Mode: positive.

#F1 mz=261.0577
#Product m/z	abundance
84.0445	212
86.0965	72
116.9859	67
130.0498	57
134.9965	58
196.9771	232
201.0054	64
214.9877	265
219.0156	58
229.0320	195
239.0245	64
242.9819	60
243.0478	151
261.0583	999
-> Reads as metal adduct ion. (p = 0.64). Observed at 1.4 min.

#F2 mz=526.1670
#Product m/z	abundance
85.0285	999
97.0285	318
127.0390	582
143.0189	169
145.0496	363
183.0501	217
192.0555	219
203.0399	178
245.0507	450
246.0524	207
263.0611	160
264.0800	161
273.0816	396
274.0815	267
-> Small ions: 127.0390 C6H7O3+, 97.0285 C5H5O2+, 85.0285 C4H5O2+. Observed at 1.3 min.

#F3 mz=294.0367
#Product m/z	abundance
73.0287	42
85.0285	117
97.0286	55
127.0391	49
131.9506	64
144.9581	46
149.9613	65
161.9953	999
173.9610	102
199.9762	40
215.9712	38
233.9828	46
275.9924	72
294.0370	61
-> Precursor loses C5H8O4 to 161.9953. Small ions: 97.0286 C5H5O2+, 85.0285 C4H5O2+. Observed at 1.4 min.

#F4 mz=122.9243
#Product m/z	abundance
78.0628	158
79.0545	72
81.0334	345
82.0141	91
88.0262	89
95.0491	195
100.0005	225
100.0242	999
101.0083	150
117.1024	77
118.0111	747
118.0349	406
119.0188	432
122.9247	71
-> Not annotated. Observed at 1.1 min.

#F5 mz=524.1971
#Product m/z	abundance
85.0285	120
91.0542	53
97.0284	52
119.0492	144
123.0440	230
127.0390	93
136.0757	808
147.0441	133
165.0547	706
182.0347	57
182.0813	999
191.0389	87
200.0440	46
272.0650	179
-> Small ions: 136.0757 C8H10NO+, 127.0390 C6H7O3+, 97.0284 C5H5O2+, 91.0542 C7H7+, 85.0285 C4H5O2+. Often a marker: 136.0757 (tyrosine immonium); isomers are possible. Observed at 1.2 min.

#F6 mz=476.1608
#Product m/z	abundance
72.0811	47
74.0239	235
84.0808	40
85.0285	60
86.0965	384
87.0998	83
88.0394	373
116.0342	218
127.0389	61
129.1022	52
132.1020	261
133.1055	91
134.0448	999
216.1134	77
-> Small ions: 132.1020 C6H14NO2+, 116.0342 C4H6NO3+, 88.0394 C3H6NO2+, 86.0965 C5H12N+, 85.0285 C4H5O2+, 74.0239 C2H4NO2+. Often a marker: 86.0965 (leucine or isoleucine immonium); isomers are possible. Observed at 1.2 min.

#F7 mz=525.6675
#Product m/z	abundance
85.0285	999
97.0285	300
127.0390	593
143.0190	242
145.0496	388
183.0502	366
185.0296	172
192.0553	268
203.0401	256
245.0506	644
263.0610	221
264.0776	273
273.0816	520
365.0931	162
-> Small ions: 127.0390 C6H7O3+, 97.0285 C5H5O2+, 85.0285 C4H5O2+. Observed at 1.3 min.

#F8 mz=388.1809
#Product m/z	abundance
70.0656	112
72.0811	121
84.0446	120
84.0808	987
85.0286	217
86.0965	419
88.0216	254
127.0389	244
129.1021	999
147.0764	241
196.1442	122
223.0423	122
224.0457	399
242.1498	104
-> Composition C14H30NO11+; not identified further. This scan alone may not settle the call. Observed at 1.2 min.

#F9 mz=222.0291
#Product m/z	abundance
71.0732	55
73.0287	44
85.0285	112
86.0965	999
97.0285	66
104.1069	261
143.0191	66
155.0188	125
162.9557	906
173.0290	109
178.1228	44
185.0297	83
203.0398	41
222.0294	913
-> Precursor loses C3H9N to 162.9557. Assigned ions: 162.9557 C2H5KO4P+, 104.1069 C5H14NO+, 86.0965 C5H12N+. [M+K]+ of C5H14NO4P, probably Phosphocholine, C[N+](C)(C)CCOP(=O)([O-])O. (p = 0.88). Observed at 1.1 min.
Candidates for C5H14NO4P [M+K]+, with the chance of each: Phosphocholine, C[N+](C)(C)CCOP(=O)([O-])O: 0.88; other: 0.12

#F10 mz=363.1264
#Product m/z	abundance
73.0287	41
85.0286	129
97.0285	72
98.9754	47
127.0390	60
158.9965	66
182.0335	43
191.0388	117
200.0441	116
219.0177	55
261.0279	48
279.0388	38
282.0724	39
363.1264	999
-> Likely calcium adduct ion: CaC13H27N2O5S+. (p = 0.63). Observed at 1.3 min.

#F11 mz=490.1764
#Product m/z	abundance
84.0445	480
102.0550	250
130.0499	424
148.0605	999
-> Likely magnesium adduct ion: MgC17H30N4O11+. (p = 0.56). Observed at 1.4 min.

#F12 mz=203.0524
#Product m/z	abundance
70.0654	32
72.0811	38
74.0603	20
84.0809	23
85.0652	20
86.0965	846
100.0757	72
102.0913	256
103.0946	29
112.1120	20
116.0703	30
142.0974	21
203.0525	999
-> No annotation. Observed at 1.2 min.

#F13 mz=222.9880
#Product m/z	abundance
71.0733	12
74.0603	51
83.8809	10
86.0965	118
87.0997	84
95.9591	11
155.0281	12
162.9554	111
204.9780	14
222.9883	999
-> Precursor loses H2O to 204.9780. Observed at 1.1 min.

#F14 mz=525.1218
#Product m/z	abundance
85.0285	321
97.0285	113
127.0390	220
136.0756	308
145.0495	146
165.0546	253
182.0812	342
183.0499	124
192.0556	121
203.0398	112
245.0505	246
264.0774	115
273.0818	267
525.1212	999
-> Small ions: 127.0390 C6H7O3+, 97.0285 C5H5O2+, 85.0285 C4H5O2+. Observed at 1.2 min.

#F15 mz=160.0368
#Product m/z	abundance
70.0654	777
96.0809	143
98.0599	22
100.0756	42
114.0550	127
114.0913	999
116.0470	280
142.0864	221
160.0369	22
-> Precursor loses CO2 to 116.0470. Composition C7H7NNaO2+; not identified further. This scan alone may not settle the call. Much of the strong signal is not assigned to this ion. Observed at 1.2 min.

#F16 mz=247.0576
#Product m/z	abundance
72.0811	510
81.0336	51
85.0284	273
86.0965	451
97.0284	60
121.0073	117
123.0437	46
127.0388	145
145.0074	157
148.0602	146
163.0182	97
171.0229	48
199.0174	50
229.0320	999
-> Small ions: 97.0284 C5H5O2+, 86.0965 C5H12N+, 85.0284 C4H5O2+, 81.0336 C5H5O+, 72.0811 C4H10N+. Often a marker: 86.0965 (leucine or isoleucine immonium); isomers are possible. Observed at 1.3 min.

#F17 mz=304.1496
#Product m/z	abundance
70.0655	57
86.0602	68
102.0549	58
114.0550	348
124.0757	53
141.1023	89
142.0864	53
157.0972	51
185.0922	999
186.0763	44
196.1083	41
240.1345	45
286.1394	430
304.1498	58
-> Precursor loses H2O to 286.1394. [M+H]+ of C12H21N3O6, probably Nicotianamine, NC(CCNC(CCN1CCC1C(=O)O)C(=O)O)C(=O)O. (p = 0.76). Observed at 1.3 min.
Candidates for C12H21N3O6 [M+H]+, with the chance of each: Nicotianamine, NC(CCNC(CCN1CCC1C(=O)O)C(=O)O)C(=O)O: 0.76; other: 0.24

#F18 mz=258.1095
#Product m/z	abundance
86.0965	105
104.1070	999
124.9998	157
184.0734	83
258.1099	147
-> Tentative formulas, best first: C8H21NO6P+ 0.57. If C8H21NO6P+: fragments: 124.9998 C2H6O4P+, 104.1070 C5H14NO+, 86.0965 C5H12N+. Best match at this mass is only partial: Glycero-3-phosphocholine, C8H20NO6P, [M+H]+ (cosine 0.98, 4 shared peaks). Observed at 1.1 min.

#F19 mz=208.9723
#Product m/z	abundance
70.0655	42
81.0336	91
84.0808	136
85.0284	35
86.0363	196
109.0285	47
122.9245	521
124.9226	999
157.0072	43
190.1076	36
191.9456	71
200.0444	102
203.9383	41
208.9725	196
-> Reads as inorganic or metal-containing ion. This scan alone may not settle the call. (p = 0.78). Observed at 1.1 min.

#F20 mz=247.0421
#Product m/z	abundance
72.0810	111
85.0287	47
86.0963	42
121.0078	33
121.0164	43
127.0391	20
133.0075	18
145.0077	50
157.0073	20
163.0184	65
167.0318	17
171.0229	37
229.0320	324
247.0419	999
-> Precursor loses H2O to 229.0320. Small ions: 85.0287 C4H5O2+. Observed at 1.3 min.

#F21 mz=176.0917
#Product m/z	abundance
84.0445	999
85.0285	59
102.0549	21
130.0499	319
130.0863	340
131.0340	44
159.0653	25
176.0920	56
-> Precursor loses CH2O2 to 130.0863, C2H6O to 130.0499. [M+H]+ of C7H13NO4, probably Poly(gamma-ethyl L-glutamate), CCOC(=O)CCC(N)C(=O)O. (p = 0.77). Observed at 1.3 min.
Candidates for C7H13NO4 [M+H]+, with the chance of each: Poly(gamma-ethyl L-glutamate), CCOC(=O)CCC(N)C(=O)O: 0.77; other: 0.23

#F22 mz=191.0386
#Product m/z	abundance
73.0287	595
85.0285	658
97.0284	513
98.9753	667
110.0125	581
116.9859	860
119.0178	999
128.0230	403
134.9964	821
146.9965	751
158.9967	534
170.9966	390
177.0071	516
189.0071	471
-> Small ions: 97.0284 C5H5O2+, 85.0285 C4H5O2+, 73.0287 C3H5O2+. Observed at 1.4 min.

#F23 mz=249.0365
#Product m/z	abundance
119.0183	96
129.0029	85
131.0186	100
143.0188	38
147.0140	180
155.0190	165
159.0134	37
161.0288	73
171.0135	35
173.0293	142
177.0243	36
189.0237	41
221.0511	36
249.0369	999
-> Best ion formula, uncertain: C10H10NaO6+. This ion alone may not settle the call. Observed at 1.1 min.

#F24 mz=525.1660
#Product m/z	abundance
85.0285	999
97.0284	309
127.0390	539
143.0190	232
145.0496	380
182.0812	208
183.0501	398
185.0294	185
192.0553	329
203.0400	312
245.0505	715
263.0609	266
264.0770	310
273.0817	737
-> Small ions: 127.0390 C6H7O3+, 97.0284 C5H5O2+, 85.0285 C4H5O2+. Observed at 1.3 min.

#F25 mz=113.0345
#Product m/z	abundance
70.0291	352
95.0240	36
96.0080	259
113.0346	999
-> Precursor loses NH3 to 96.0080, H2O to 95.0240, HNCO to 70.0291. [M+H]+ of C4H4N2O2, probably Uracil, O=c1cc[nH]c(=O)[nH]1. (p = 0.80). Observed at 1.3 min.
Candidates for C4H4N2O2 [M+H]+, with the chance of each: Uracil, O=c1cc[nH]c(=O)[nH]1: 0.80; other: 0.20

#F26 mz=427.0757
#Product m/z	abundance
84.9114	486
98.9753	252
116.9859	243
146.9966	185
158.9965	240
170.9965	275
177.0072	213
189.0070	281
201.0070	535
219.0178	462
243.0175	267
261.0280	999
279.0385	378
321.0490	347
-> Reads as metal adduct ion. (p = 0.58). Observed at 1.3 min.

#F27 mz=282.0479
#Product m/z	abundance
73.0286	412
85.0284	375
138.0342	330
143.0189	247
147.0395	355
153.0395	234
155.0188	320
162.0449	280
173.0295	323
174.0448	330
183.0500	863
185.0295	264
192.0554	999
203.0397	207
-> Small ions: 85.0284 C4H5O2+, 73.0286 C3H5O2+. Observed at 1.1 min.

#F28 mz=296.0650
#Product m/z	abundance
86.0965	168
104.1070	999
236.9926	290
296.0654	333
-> Precursor loses C3H9N to 236.9926. Main product ions: 236.9926 C5H11KO6P+, 104.1070 C5H14NO+, 86.0965 C5H12N+. [M+K]+ of C8H20NO6P, probably Glycero-3-phosphocholine, C[N+](C)(C)CCOP(=O)([O-])OCC(O)CO. Class: Glycerophospholipids. (p = 0.87). Observed at 1.1 min.
Candidates for C8H20NO6P [M+K]+, with the chance of each: Glycero-3-phosphocholine, C[N+](C)(C)CCOP(=O)([O-])OCC(O)CO: 0.87; other: 0.13

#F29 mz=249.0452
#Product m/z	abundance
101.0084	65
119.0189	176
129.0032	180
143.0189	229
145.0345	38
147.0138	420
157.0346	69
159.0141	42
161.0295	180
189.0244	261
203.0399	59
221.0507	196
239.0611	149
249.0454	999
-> Precursor loses CO to 221.0507, CH2O2 to 203.0399, C2H4O2 to 189.0244. Observed at 1.1 min.

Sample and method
Sample origin: Solanum lycopersicum
Instrument: Q Exactive
Study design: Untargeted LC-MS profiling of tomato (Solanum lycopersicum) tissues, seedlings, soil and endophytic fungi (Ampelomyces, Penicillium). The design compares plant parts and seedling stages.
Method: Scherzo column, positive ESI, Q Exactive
Extract: methanol-water (1:1)
Material: Seedling
Time: 3 days post planting
Project: Tomato Endophyte Positive Mode
